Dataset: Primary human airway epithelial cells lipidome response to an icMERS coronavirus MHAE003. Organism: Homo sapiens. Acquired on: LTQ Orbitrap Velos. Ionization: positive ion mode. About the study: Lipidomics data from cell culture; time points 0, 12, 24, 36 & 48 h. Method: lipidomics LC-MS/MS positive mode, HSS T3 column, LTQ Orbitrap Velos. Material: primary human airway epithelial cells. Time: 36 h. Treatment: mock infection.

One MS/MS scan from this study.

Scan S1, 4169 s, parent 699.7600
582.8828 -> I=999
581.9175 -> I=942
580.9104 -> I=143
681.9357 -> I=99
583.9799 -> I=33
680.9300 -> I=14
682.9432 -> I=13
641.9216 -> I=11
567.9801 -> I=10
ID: Likely inorganic or metal-containing ion. Estimated probability 0.65.
